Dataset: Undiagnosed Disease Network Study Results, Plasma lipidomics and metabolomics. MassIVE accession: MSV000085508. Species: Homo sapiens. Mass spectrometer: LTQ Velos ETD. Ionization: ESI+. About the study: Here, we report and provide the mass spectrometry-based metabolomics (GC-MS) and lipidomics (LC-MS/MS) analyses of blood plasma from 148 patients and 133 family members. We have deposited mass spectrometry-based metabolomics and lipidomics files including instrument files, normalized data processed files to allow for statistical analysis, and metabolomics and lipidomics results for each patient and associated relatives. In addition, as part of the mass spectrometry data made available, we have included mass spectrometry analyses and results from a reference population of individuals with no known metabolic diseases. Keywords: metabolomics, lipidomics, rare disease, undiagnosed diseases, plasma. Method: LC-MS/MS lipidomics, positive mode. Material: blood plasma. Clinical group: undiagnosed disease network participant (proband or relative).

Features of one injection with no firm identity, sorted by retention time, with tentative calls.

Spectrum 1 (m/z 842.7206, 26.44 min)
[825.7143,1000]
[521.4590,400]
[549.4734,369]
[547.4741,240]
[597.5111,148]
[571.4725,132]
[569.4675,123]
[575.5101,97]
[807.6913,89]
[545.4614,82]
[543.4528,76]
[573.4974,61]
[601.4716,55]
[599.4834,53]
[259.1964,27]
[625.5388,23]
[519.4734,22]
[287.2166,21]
Ion formula probably C53H96NO6+.

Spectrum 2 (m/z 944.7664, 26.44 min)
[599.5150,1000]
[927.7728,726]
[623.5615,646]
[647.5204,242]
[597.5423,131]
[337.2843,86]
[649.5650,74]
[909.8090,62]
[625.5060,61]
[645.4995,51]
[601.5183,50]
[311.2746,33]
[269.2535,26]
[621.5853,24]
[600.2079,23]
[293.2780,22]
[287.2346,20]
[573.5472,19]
Ion formula probably C61H102NO6+.
Peaks:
- 597.5423 = C37H73O5+
- 599.5150 = C43H67O+
- 623.5615 = C39H75O5+
- 647.5204 = C40H71O6+

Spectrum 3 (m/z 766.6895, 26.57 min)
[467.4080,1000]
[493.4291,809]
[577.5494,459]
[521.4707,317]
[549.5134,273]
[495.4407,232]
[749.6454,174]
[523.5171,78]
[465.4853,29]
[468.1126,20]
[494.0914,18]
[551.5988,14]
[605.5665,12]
C47H92NO6+; most likely C47H88O6 as [M+NH4]+. No structure assigned.

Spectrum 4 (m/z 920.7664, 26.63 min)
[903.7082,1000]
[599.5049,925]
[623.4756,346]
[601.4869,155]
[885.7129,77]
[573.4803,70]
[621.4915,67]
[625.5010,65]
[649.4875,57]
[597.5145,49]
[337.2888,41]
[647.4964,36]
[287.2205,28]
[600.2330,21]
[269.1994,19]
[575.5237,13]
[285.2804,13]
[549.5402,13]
Ion formula probably C59H102NO6+. A better scan would help confirm this. Some main peaks are unassigned, so the spectrum may be mixed.

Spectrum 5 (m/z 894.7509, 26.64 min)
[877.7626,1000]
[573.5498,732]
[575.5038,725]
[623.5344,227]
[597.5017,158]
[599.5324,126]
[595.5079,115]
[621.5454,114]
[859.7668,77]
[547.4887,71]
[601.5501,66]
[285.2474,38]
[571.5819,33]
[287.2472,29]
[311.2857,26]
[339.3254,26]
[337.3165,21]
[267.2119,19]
The ion is C57H100NO6+. A better scan would help confirm this.

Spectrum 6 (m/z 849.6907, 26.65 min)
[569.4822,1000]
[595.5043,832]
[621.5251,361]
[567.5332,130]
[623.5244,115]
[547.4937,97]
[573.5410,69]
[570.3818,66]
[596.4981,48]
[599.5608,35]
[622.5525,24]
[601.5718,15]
The ion is C53H94NaO6+. Likely class: Glycerolipids. A better scan would help confirm this. Confidence 0.97.
Peaks:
- 547.4937 = C32H67O6+
- 567.5332 = C36H71O4+
- 595.5043 = C38H68NaO3+
- 621.5251 = C42H69O3+
- 623.5244 = C38H71O6+

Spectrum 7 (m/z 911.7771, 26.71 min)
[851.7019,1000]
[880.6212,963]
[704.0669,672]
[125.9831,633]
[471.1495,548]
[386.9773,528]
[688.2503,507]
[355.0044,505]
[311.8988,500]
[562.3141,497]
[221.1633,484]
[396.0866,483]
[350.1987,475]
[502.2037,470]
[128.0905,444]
Ion formula probably C57H103N2O6+. Another ion of the same compound would help confirm this.

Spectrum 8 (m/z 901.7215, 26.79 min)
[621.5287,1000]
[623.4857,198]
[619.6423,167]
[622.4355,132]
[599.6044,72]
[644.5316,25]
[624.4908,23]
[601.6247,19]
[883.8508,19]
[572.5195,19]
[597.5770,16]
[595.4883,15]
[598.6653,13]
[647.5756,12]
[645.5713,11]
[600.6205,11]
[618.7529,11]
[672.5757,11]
The ion is C57H98NaO6+. A better scan would help confirm this.

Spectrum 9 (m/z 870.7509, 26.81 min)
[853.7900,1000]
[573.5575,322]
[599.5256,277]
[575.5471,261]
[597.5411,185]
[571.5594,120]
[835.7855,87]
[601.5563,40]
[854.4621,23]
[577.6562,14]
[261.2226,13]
Ion formula probably C55H100NO6+. Some main peaks are unassigned, so the spectrum may be mixed.

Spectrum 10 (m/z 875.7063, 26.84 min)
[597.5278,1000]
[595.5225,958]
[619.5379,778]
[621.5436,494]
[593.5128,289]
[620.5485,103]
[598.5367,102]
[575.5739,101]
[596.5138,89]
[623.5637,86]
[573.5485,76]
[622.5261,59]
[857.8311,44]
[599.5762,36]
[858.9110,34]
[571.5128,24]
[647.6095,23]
The ion is C55H96NaO6+. Likely class: Glycerolipids. A better scan would help confirm this. Confidence 0.96.
Peaks:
- 620.5485 = C41H73NaO2+•

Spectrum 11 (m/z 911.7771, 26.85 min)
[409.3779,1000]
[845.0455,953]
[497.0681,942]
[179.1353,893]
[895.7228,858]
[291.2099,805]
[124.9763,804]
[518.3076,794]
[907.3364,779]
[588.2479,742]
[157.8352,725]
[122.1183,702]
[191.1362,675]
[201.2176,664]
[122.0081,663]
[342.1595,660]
Ion formula probably C57H103N2O6+. Another ion of the same compound would help confirm this.

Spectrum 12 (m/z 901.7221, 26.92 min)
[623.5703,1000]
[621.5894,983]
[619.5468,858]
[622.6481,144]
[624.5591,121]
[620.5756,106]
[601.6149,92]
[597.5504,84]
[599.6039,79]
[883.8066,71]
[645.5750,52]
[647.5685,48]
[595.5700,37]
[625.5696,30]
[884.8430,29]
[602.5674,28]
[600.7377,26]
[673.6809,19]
The ion is C57H98NaO6+. A better scan would help confirm this.

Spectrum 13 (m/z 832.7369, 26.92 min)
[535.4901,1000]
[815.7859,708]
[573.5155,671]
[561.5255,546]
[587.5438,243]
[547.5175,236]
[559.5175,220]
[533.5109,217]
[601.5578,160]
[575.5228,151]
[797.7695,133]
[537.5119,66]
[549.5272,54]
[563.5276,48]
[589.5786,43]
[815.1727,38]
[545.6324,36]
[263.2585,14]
The ion is C52H98NO6+. A better scan would help confirm this.

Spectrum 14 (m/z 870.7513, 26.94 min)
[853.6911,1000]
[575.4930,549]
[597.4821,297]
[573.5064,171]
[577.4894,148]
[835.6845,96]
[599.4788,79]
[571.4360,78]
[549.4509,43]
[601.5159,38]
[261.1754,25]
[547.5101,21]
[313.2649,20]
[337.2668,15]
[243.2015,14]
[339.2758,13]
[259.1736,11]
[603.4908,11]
Ion formula probably C55H100NO6+. Some main peaks are unassigned, so the spectrum may be mixed.

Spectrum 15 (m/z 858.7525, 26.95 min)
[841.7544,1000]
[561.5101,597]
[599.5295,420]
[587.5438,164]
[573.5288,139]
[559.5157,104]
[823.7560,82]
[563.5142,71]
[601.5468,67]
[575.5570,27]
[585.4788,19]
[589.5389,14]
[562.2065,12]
Ion formula probably C54H100NO6+.

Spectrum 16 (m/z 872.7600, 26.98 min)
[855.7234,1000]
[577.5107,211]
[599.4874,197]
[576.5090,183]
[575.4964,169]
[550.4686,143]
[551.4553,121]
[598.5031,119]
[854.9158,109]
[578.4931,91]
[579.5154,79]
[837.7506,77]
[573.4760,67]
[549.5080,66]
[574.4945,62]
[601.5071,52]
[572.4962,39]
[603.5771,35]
The ion is C55H100NO6+. The selected precursor is its M+2 isotope peak.

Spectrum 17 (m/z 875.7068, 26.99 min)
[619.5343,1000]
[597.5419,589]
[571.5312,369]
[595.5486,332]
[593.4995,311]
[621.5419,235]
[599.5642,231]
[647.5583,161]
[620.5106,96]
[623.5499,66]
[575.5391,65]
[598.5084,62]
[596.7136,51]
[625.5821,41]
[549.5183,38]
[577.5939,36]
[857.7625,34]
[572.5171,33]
The ion is C55H96NaO6+. A better scan would help confirm this.

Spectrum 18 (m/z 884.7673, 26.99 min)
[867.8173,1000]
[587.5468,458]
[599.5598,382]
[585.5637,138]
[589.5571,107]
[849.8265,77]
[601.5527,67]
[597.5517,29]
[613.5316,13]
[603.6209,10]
Ion formula probably C56H102NO6+.

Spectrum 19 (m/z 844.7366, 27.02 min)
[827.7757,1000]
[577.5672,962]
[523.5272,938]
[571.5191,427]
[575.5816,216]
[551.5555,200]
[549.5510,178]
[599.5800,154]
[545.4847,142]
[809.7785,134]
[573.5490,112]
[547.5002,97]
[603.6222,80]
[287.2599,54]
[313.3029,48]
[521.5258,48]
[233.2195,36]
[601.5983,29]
The ion is C53H98NO6+. A better scan would help confirm this.

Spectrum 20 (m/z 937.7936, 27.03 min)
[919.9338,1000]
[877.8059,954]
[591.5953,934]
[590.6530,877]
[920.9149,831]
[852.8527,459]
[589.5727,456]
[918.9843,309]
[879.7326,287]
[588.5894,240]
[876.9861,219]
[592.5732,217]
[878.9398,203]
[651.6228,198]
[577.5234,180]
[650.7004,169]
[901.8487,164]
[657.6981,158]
Ion formula probably C59H105N2O6+. Another ion of the same compound would help confirm this.

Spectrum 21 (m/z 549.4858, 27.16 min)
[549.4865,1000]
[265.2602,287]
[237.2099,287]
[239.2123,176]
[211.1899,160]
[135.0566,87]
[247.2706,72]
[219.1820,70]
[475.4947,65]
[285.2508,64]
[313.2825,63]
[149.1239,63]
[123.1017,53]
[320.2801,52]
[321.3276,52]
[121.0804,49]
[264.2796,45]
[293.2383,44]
The ion is C35H65O4+. A better scan would help confirm this.

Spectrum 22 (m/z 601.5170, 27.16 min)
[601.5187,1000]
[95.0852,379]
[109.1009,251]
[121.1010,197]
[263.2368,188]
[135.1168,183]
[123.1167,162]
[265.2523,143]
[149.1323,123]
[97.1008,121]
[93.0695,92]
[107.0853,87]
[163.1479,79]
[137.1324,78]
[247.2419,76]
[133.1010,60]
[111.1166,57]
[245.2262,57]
Ion formula probably C39H69O4+. Confidence 0.85.
Peaks:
- 93.0695 = C7H9+
- 95.0852 = C7H11+
- 97.1008 = C7H13+
- 107.0853 = C8H11+
- 109.1009 = C8H13+
- 111.1166 = C8H15+
- 121.1010 = C9H13+
- 123.1167 = C9H15+
- 133.1010 = C10H13+
- 135.1168 = C10H15+
- 137.1324 = C10H17+
- 149.1323 = C11H17+
- 163.1479 = C12H19+
- 245.2262 = C18H29+
- 247.2419 = C18H31+
- 263.2368 = C18H31O+
- 265.2523 = C18H33O+
- 601.5187 = precursor

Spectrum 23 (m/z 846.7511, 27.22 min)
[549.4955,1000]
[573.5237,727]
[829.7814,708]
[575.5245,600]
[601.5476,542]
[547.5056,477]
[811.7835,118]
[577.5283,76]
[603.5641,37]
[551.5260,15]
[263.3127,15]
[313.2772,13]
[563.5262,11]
Ion formula probably C53H100NO6+.

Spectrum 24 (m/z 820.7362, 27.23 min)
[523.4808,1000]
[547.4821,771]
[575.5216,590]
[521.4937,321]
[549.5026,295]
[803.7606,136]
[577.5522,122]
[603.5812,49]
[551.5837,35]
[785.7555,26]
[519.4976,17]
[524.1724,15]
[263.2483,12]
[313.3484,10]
The ion is C51H98NO6+. Likely class: Glycerolipids. A better scan would help confirm this. Confidence 0.92.
Peaks:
- 521.4937 = C34H65O3+
- 575.5216 = C34H71O6+
- 577.5522 = C38H73O3+

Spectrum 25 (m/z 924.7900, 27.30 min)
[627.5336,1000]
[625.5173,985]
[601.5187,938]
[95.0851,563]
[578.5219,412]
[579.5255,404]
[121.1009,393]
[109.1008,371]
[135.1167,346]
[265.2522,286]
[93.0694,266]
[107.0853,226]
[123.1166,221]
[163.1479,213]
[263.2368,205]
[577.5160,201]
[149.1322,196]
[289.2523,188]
Ion formula probably C59H104NO6+.
